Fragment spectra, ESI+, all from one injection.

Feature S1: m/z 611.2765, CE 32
84.0445	187	C4H6NO+
84.0807	361	C5H10N+
85.0847	80
102.0549	191	C4H8NO2+
129.1024	529	C6H13N2O+
130.0504	172	C5H8NO3+
130.1059	188
147.0771	145	C5H11N2O3+
170.0461	41
180.0729	41
186.1257	94	C11H17NNa+
199.0739	41	C11H12NaO2+
216.0958	50	C6H15N3NaO4+
234.1120	69	C13H16NO3+
268.1290	72
309.1536	63
337.1512	58	C15H21N4O5+
354.1794	76	C18H25N3NaO3+
355.1583	153
406.7905	46
419.2051	57
437.2147	101
438.2017	69
465.2035	61	C13H30N8NaO9+
483.2111	262	C22H27N8O5+
566.2417	117
611.2772	999	C23H40N8NaO10+ (precursor)
Best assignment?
Tentative composition C23H40N8NaO10+. Estimated probability 0.59. The spectrum may be mixed. Observed at 3.2 min.

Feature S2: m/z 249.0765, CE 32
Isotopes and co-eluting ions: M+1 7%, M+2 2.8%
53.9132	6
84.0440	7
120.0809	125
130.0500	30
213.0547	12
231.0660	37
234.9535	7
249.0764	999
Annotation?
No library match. No formula scored well. Precursor loses H2O to 231.0660. By mass alone: 130.0500 C5H8NO3+, 84.0440 C4H6NO+. Observed at 3.2 min.

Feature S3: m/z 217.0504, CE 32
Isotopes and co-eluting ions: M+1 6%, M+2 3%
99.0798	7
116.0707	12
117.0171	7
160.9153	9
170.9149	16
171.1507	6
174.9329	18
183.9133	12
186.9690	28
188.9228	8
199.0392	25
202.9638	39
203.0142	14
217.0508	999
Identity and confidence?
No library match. No formula scored well. Precursor loses H2O to 199.0392. Observed at 3.2 min.

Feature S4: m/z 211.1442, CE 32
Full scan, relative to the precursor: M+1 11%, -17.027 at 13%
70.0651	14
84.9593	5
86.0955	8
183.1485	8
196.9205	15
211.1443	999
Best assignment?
The ion is C11H19N2O2+. Observed at 3.2 min.

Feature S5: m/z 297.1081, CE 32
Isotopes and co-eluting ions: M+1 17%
70.0289	316	C3H4NO+
73.0469	89
74.0237	104	C2H4NO2+
91.0563	40
107.0494	30
119.0490	88	C8H7O+
123.0439	129	C7H7O2+
136.0758	999	C8H10NO+
146.0598	32
147.0444	87	C9H7O2+
165.0548	567	C9H9O3+
182.0814	549	C9H12NO3+
205.0973	73	C11H13N2O2+ (C2H4O4 lost)
225.0425	59
234.0753	30
248.9898	32
251.1028	795	C12H15N2O4+ (CH2O2 lost)
265.0196	170
266.9970	124
281.0510	351
283.0305	314
297.1082	327	C13H17N2O6+ (precursor)
Which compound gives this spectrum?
Tentatively NC(CC(=O)NC(Cc1ccc(O)cc1)C(=O)O)C(=O)O (C13H16N2O6, [M+H]+). Estimated probability 0.59. Observed at 3.3 min.
Structure candidates for C13H16N2O6 [M+H]+, most likely first: NC(CC(=O)NC(Cc1ccc(O)cc1)C(=O)O)C(=O)O 0.59 | Aspartyltyrosine, NC(CC(=O)O)C(=O)NC(Cc1ccc(O)cc1)C(=O)O 0.09 | something else 0.32

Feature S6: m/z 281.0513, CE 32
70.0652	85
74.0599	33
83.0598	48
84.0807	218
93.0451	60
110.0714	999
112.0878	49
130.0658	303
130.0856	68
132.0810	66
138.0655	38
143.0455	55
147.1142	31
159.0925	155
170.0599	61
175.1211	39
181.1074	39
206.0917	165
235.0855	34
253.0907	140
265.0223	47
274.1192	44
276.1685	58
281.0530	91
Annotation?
Reads as siloxane background ion. A better scan would help confirm this. Estimated probability 0.93. The spectrum may be mixed. Observed at 3.3 min.

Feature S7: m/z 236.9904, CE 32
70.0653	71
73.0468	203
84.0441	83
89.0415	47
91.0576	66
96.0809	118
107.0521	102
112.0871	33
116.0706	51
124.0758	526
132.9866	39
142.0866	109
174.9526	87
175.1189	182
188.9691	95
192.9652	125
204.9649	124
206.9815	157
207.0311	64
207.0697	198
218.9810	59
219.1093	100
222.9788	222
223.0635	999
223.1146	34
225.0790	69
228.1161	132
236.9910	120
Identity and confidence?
Reads as siloxane background ion. Estimated probability 0.95. The spectrum may be mixed. Observed at 3.3 min.

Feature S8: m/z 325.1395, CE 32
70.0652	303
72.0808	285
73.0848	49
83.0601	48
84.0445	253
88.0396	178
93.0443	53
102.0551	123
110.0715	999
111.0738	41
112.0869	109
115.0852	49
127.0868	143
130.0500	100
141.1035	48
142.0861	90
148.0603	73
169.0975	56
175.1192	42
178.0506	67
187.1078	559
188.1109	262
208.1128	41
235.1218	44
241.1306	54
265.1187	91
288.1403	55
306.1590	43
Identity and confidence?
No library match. No formula scored well. By mass alone: 169.0975 C8H13N2O2+, 142.0861 C7H12NO2+, 130.0500 C5H8NO3+, 127.0868 C6H11N2O+, 112.0869 C5H10N3+, 110.0715 C5H8N3+, 102.0551 C4H8NO2+, 93.0443 C5H5N2+, 88.0396 C3H6NO2+, 84.0445 C4H6NO+, 72.0808 C4H10N+, 70.0652 C4H8N+. Often a marker: 110.0715 (histidine immonium), 84.0445 (glutamate or glutamine fragment), 70.0652 (proline immonium); isomers are possible. The spectrum may be mixed. Observed at 3.3 min.

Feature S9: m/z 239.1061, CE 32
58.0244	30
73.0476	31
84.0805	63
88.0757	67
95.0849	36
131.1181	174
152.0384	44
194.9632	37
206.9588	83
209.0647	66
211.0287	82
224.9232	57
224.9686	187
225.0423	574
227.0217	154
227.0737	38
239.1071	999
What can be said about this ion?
Tentative composition C8H19N2O4S+. The spectrum may be mixed. Observed at 3.3 min.

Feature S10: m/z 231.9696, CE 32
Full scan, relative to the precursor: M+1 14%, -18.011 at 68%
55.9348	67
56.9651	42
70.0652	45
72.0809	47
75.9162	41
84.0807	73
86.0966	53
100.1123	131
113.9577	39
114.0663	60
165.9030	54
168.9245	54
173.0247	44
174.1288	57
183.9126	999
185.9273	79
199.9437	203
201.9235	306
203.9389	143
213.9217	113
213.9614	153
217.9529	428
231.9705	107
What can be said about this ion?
Reads as inorganic or metal-containing ion. Estimated probability 0.80. Observed at 3.3 min.

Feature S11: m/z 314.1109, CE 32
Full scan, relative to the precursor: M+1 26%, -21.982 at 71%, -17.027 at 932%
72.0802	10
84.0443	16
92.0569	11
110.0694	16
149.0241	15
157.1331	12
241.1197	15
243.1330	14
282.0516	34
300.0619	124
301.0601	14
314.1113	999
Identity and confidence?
Tentative composition C14H17N3NaO4+. This ion alone may not settle the call. Observed at 3.3 min.

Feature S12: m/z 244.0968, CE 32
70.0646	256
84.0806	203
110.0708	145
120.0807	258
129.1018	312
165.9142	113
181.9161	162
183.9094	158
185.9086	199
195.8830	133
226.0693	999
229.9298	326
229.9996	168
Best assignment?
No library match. No formula scored well. By mass alone: 120.0807 C8H10N+, 110.0708 C5H8N3+, 70.0646 C4H8N+. Often a marker: 120.0807 (phenylalanine immonium), 70.0646 (proline immonium); isomers are possible. The spectrum may be mixed. Observed at 3.3 min.

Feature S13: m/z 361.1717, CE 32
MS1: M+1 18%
70.0652	112	C4H8N+
84.0447	66	C4H6NO+
84.0808	155	C5H10N+
86.0965	458	C5H12N+
87.0548	114	C3H7N2O+
88.0399	51	C3H6NO2+
110.0714	93	C5H8N3+
129.1025	104	C6H13N2O+
133.0612	799	C4H9N2O3+
140.0682	52
183.1127	72	C9H15N2O2+
184.0981	46
201.1232	999	C9H17N2O3+
223.8069	42
229.1170	280
344.1355	46
Identity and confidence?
C14H25N4O7+; most likely C14H24N4O7 as [M+H]+. No structure assigned. Likely class: Polypeptides. Estimated probability 0.99. Observed at 3.3 min.
Structure candidates for C14H24N4O7 [M+H]+, most likely first: Asp-Leu-Asn, CC(C)CC(NC(=O)C(N)CC(=O)O)C(=O)NC(CC(N)=O)C(=O)O 0.15 | something else 0.85

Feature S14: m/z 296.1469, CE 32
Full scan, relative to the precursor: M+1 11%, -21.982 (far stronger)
108.0559	45
152.0569	194
153.0521	45	C6H10NaO3+
154.0615	71
160.0874	36
188.0851	38
206.0920	32
216.0766	62
234.0881	41
237.0735	999	C10H14NaO5+ (C3H9N lost)
265.0201	33
266.9937	35
281.0526	76
283.0302	100
Identity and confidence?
Tentatively the lipid CAR 6:1;O (C13H23NO5, [M+Na]+). This ion alone may not settle the call. Estimated probability 0.56. Observed at 3.3 min.

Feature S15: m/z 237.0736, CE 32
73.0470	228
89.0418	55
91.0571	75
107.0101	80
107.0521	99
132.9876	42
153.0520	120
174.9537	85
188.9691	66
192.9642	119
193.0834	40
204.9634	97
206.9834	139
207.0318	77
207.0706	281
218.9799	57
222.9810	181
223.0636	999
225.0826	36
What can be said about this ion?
Reads as siloxane background ion. Estimated probability 0.95. The spectrum may be mixed. Observed at 3.3 min.

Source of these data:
Organism: Homo sapiens
Instrument: Thermo Q Exactive HF-X Orbitrap
Study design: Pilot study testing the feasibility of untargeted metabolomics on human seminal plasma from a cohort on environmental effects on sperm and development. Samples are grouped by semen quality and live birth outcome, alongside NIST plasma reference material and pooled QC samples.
Sample: birth outcome: Not-live birth; material: seminal plasma; clinical group: normal semen quality; seminal quality: NSQ
Study: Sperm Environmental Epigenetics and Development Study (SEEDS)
